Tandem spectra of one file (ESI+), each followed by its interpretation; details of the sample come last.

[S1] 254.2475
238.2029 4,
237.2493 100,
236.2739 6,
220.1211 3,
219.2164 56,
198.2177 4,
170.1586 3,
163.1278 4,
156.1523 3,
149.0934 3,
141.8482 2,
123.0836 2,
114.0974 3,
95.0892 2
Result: Composition C16H32NO+; not identified further. A better scan would help confirm this. Some main peaks are unassigned, so the spectrum may be mixed. tR 664 s.

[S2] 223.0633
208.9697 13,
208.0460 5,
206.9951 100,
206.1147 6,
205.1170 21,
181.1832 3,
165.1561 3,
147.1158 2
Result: Reads as siloxane background ion. A better scan would help confirm this. Estimated probability 0.93. tR 669 s.

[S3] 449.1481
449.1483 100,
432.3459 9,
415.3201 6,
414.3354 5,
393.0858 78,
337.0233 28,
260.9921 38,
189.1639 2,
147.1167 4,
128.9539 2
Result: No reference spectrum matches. Ranked ion formulas (unconfirmed): C20H25N4O6S+ 0.30. Neutral losses: C4H8 to 393.0858. Low-mass fragments fit 147.1167 C11H15+. tR 669 s.

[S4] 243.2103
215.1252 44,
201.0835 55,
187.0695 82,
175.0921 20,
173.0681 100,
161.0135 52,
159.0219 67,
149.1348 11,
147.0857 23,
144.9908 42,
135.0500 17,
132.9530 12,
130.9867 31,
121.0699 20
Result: Ion formula probably C18H27+. Possibly formed in the source. Some main peaks are unassigned, so the spectrum may be mixed. tR 678 s.

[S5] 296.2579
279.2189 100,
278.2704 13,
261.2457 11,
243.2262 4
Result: Composition C18H34NO2+; not identified further. A better scan would help confirm this. tR 679 s.

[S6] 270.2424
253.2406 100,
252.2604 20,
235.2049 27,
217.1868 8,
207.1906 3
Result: Composition C16H32NO2+; not identified further. A better scan would help confirm this. Estimated probability 0.97. tR 681 s.
Peak assignments: m/z 235.2049 C16H27O+ (loss of H2O + NH3)

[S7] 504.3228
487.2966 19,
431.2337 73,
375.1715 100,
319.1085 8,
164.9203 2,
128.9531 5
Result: Ion formula probably C29H47NO4P+. Estimated probability 0.59. tR 686 s.
Structure candidates for C29H43O4P [M+NH4]+, most likely first: CC(C)(C)c1cc2c(c(C(C)(C)C)c1)OP(=O)(O)Oc1c(cc(C(C)(C)C)cc1C(C)(C)C)C2, p=47% | not listed, p=53%
Peak assignments: m/z 319.1085 C17H20O4P+ | m/z 375.1715 C21H28O4P+ | m/z 431.2337 C25H36O4P+ (loss of C4H11N) | m/z 487.2966 C29H44O4P+ (loss of NH3)

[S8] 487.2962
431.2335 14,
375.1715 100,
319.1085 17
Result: [M+H]+ of C29H43O4P; best candidate, uncertain: CC(C)(C)c1cc2c(c(C(C)(C)C)c1)OP(=O)(O)Oc1c(cc(C(C)(C)C)cc1C(C)(C)C)C2. Likely class: Organic phosphoric acids and derivatives. Estimated probability 0.53. tR 687 s.
Structure candidates for C29H43O4P [M+H]+, most likely first: CC(C)(C)c1cc2c(c(C(C)(C)C)c1)OP(=O)(O)Oc1c(cc(C(C)(C)C)cc1C(C)(C)C)C2, p=53% | CC(C)(C)c1ccc2c(C(C)(C)C)c1Cc1c(C(C)(C)C)ccc(c1C(C)(C)C)OP(=O)(O)O2, p=4% | COP1(=O)Oc2c(cc(C(C)(C)C)cc2C(C)(C)C)-c2cc(C(C)(C)C)cc(C(C)(C)C)c2O1, p=4% | CC(C)(C)c1cc2c(c(C(C)(C)C)c1)Cc1c(cc(C(C)(C)C)cc1C(C)(C)C)OP(=O)(O)O2, p=4% | not listed, p=35%
Peak assignments: m/z 319.1085 C17H20O4P+ | m/z 375.1715 C21H28O4P+ | m/z 431.2335 C25H36O4P+ (loss of C4H8)

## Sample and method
Source: Homo sapiens
Acquired on: LTQ Orbitrap Velos
Time: 3 hours
Method: lipidomics, positive mode
Treatment: MERS-CoV delta4b mutant infection
Material: Calu-3 2B4 cells
Dataset: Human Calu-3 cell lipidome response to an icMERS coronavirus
